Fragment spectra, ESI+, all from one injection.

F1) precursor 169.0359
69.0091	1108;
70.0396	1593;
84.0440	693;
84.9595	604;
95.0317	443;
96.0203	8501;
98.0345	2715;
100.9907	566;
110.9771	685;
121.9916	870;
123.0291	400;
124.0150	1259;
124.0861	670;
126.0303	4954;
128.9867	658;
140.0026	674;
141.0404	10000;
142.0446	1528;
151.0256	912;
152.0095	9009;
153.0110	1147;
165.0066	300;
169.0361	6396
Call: Likely Uric acid, O=c1[nH]c(=O)c2[nH]c(O)nc2[nH]1 (C5H4N4O3, [M+H]+). (p = 0.85). Retention time: 0.3 min.
Fragment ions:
  m/z 69.0091 C2HN2O+
  m/z 96.0203 C3H2N3O+ (loss of C2H3NO2)
  m/z 98.0345 C3H4N3O+ (loss of C2HNO2)
  m/z 124.0150 C4H2N3O2+ (loss of CH3NO)
  m/z 126.0303 C4H4N3O2+ (loss of HNCO)
  m/z 141.0404 C4H5N4O2+ (loss of CO)
  m/z 151.0256 C5H3N4O2+ (loss of H2O)
  m/z 169.0361 precursor
Possible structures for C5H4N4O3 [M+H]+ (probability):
  Uric acid, O=c1[nH]c(=O)c2[nH]c(O)nc2[nH]1, p=0.85
  2,4-dihydro-1H-pyrazolo[4,3-d]pyrimidine-3,5,7-trione, O=c1[nH]c(=O)c2[nH][nH]c(=O)c2[nH]1, p=0.04
  not listed, p=0.11

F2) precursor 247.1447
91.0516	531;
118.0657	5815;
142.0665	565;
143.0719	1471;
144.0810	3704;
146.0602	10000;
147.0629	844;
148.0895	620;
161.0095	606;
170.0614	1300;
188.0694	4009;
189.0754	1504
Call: Ion formula probably C14H19N2O2+. This spectrum alone may not be enough to confirm it. (p = 0.81). Retention time: 1.6 min.
Fragment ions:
  m/z 118.0657 C8H8N+
  m/z 144.0810 C10H10N+
  m/z 146.0602 C9H8NO+
  m/z 170.0614 C11H8NO+ (loss of C3H11NO)

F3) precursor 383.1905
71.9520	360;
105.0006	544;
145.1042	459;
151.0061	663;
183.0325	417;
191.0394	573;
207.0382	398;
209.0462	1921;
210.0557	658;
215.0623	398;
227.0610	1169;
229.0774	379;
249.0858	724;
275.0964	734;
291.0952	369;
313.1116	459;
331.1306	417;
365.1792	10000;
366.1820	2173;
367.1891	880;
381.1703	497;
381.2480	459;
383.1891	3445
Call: Ranked ion formulas (unconfirmed): C15H28N4NaO6+ (score 0.22, explains 52%). Losses from the precursor: H2O to 365.1792. Retention time: 7.3 min.

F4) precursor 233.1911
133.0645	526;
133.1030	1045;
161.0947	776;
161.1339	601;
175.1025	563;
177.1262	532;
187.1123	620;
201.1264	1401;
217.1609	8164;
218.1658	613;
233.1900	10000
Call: Ion formula probably C16H25O+. This spectrum alone may not be enough to confirm it. Some main peaks are unassigned, so the spectrum may be mixed. Retention time: 7.6 min.

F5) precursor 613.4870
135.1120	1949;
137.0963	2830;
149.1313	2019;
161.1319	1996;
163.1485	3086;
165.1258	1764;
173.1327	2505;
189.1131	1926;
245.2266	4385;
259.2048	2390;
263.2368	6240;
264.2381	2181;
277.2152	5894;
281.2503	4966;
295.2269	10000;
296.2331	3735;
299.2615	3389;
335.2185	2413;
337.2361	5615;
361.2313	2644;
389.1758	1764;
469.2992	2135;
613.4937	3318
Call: Low-mass fragments fit 173.1327 C13H17+, 163.1485 C12H19+, 137.0963 C9H13O+. Retention time: 9.3 min.

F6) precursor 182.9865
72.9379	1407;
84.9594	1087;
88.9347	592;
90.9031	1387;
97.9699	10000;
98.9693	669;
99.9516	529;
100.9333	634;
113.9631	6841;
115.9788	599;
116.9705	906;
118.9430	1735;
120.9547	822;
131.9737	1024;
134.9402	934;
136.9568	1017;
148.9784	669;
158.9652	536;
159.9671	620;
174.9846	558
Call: Reads as inorganic or metal-containing ion. (p = 0.80). Retention time: 13.9 min.

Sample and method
Sample origin: Homo sapiens
MS platform: maXis
Sample metadata: material: blood plasma; clinical group: HIV-, Current MDD
Dataset: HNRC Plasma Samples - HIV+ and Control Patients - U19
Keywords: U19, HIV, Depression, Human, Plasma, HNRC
